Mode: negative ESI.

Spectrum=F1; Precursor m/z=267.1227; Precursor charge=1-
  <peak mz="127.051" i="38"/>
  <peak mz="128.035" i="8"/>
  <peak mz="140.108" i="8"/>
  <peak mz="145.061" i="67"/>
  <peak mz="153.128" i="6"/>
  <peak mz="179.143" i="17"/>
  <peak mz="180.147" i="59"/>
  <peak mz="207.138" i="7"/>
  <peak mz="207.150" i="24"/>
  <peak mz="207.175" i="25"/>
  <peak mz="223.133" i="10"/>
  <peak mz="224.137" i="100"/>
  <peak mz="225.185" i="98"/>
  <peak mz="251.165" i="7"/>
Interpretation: Ion formula C14H19O5-; adduct and structure open. This scan alone may not settle the call. Some main peaks are unassigned, so the spectrum may be mixed. It comes off at 8.2 min. CE 35.

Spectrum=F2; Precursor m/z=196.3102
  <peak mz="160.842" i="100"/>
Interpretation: Likely inorganic or metal-containing ion. It comes off at 8.2 min. CE 35.

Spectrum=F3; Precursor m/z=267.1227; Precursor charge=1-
  <peak mz="79.957" i="11"/>
  <peak mz="179.143" i="61"/> (C12H19O- (loss of C2O4))
  <peak mz="180.147" i="6"/>
  <peak mz="205.123" i="3"/>
  <peak mz="223.133" i="100"/> (C13H19O3- (loss of CO2))
  <peak mz="223.169" i="12"/>
  <peak mz="224.137" i="14"/>
  <peak mz="267.122" i="6"/> (C14H19O5- precursor)
Interpretation: C14H19O5-; most likely C14H20O5 as [M-H]-. No structure assigned. The call may need more than this one scan. It comes off at 8.2 min. CE 35.
Candidates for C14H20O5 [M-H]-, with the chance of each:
  CCCCCc1oc(CCC(=O)O)c(C(=O)O)c1C: 0.30
  2-(2-carboxyethyl)-4,5-dipropylfuran-3-carboxylic acid, CCCc1oc(CCC(=O)O)c(C(=O)O)c1CCC: 0.03
  something else: 0.67

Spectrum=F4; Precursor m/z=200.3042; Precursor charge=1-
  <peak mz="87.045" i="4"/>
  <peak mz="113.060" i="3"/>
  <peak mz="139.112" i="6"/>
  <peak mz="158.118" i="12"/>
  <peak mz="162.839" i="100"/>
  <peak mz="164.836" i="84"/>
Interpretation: Unknown. It comes off at 8.2 min. CE 35.

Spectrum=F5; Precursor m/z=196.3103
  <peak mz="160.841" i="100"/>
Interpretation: Likely inorganic or metal-containing ion. It comes off at 8.2 min. CE 35.

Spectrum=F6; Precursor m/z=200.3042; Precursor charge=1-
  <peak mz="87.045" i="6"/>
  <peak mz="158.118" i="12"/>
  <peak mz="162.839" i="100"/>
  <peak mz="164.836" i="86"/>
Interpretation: Unknown. It comes off at 8.2 min. CE 35.

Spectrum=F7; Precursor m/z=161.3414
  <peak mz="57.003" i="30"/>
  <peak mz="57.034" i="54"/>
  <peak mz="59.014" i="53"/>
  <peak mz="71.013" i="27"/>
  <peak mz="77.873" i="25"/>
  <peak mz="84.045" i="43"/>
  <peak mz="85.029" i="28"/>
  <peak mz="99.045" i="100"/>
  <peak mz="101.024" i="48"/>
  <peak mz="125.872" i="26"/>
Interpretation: No confident match or formula. It comes off at 8.2 min. CE 35.

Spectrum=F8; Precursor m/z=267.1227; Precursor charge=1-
  <peak mz="59.014" i="5"/> (C2H3O2-)
  <peak mz="79.957" i="17"/>
  <peak mz="179.143" i="54"/> (C12H19O- (loss of C2O4))
  <peak mz="180.147" i="7"/>
  <peak mz="205.159" i="6"/>
  <peak mz="223.133" i="100"/> (C13H19O3- (loss of CO2))
  <peak mz="223.169" i="24"/>
  <peak mz="224.136" i="12"/>
  <peak mz="224.173" i="4"/>
  <peak mz="267.123" i="8"/> (C14H19O5- precursor)
Interpretation: Ion formula probably C14H19O5-. The call may need more than this one scan. It comes off at 8.2 min. CE 35.
Candidates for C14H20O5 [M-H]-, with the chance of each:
  CCCCCc1oc(CCC(=O)O)c(C(=O)O)c1C: 0.30
  2-(2-carboxyethyl)-4,5-dipropylfuran-3-carboxylic acid, CCCc1oc(CCC(=O)O)c(C(=O)O)c1CCC: 0.03
  something else: 0.67

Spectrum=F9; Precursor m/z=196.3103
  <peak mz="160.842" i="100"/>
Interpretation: Likely inorganic or metal-containing ion. It comes off at 8.2 min. CE 35.

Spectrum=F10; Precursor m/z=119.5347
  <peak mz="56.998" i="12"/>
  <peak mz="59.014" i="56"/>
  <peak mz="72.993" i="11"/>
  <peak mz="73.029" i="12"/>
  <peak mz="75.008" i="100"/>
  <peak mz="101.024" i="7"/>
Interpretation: No annotation. It comes off at 8.2 min. CE 35.

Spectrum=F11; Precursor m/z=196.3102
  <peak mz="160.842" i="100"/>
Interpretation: Likely inorganic or metal-containing ion. It comes off at 8.2 min. CE 35.

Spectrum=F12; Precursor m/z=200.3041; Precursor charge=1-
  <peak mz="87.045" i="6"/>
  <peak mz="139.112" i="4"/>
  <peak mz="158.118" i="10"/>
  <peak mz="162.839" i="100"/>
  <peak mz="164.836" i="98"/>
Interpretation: Not annotated. It comes off at 8.2 min. CE 35.

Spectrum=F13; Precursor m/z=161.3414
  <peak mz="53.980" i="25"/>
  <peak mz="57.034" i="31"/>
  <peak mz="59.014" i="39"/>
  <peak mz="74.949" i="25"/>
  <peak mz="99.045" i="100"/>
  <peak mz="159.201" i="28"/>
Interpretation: Unknown. It comes off at 8.2 min. CE 35.

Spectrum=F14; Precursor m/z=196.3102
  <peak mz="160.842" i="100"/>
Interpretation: Likely inorganic or metal-containing ion. It comes off at 8.2 min. CE 35.

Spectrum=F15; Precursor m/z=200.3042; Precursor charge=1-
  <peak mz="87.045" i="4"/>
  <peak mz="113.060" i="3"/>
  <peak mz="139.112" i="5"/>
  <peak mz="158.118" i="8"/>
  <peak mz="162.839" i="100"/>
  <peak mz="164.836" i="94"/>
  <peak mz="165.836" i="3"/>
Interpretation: Unknown. It comes off at 8.2 min. CE 35.

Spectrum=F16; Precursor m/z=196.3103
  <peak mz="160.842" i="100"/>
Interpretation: Likely inorganic or metal-containing ion. It comes off at 8.2 min. CE 35.

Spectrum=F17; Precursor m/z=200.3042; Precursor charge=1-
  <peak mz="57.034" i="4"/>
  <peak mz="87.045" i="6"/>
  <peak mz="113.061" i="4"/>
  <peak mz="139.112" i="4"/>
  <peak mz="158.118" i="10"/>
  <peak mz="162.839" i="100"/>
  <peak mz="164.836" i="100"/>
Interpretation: No confident match or formula. It comes off at 8.2 min. CE 35.

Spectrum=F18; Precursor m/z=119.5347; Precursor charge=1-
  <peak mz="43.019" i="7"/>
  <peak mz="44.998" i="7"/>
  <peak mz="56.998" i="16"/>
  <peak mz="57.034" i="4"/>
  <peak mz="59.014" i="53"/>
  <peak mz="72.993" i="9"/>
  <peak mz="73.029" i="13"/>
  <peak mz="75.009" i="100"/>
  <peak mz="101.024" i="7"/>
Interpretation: No annotation. It comes off at 8.3 min. CE 35.

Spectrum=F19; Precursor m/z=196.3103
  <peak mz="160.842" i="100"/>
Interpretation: Likely inorganic or metal-containing ion. It comes off at 8.3 min. CE 35.

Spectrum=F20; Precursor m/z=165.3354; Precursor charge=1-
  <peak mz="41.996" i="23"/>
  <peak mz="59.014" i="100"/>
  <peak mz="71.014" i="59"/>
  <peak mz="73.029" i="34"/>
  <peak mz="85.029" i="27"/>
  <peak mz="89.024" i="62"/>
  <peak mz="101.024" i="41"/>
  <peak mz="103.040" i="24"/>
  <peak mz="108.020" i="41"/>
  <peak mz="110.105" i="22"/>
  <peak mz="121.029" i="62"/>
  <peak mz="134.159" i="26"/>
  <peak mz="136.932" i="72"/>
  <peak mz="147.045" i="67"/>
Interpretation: Unknown. It comes off at 8.3 min. CE 35.

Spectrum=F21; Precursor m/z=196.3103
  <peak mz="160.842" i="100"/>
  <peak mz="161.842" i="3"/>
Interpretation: Likely inorganic or metal-containing ion. It comes off at 8.3 min. CE 35.

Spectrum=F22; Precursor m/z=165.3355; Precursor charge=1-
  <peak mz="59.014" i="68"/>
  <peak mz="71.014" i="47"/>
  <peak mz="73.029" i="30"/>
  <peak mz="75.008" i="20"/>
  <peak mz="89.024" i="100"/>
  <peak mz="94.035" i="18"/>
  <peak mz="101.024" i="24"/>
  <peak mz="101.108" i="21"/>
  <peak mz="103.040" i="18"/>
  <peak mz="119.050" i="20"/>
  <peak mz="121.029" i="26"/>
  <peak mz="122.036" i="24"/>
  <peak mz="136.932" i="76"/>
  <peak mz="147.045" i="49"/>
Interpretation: No confident match or formula. It comes off at 8.3 min. CE 35.

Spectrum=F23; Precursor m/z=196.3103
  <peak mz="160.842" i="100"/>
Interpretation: Likely inorganic or metal-containing ion. It comes off at 8.3 min. CE 35.

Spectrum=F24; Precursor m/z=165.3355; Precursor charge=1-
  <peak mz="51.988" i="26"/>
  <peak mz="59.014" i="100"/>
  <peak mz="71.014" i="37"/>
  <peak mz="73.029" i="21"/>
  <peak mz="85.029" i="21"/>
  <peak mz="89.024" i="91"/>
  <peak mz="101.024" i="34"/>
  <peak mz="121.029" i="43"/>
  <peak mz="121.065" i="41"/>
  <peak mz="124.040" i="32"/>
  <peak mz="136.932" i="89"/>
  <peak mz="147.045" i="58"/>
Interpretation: No annotation. It comes off at 8.3 min. CE 35.

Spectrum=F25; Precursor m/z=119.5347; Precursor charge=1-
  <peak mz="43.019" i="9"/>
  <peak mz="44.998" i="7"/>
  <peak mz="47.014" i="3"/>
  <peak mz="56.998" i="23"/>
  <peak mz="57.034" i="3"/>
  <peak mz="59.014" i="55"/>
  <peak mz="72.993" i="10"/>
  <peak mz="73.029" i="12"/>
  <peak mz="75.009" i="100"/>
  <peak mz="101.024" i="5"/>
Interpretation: Unassigned. It comes off at 8.3 min. CE 35.

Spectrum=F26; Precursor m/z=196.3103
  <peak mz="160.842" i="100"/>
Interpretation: Likely inorganic or metal-containing ion. It comes off at 8.3 min. CE 35.

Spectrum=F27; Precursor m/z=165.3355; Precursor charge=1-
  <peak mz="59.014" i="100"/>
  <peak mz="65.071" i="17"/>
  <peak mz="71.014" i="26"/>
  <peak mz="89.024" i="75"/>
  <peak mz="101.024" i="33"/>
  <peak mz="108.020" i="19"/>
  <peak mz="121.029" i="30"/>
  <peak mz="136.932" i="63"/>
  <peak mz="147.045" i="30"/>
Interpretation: No confident match or formula. It comes off at 8.3 min. CE 35.

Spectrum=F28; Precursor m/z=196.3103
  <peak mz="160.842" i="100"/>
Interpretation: Likely inorganic or metal-containing ion. It comes off at 8.3 min. CE 35.

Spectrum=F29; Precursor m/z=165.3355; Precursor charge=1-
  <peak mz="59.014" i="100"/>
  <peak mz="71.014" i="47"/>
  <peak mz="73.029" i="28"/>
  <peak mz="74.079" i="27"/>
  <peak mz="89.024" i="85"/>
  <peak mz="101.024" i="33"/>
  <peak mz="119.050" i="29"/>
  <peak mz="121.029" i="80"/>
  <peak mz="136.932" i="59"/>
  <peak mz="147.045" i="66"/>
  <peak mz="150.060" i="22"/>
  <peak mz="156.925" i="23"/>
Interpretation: No confident match or formula. It comes off at 8.3 min. CE 35.

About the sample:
Mass spectrometer: Thermo Orbitrap Exploris 480
Run type: pooled QC
Sample: material: Urine; sample source: Solvent Mixture
Study: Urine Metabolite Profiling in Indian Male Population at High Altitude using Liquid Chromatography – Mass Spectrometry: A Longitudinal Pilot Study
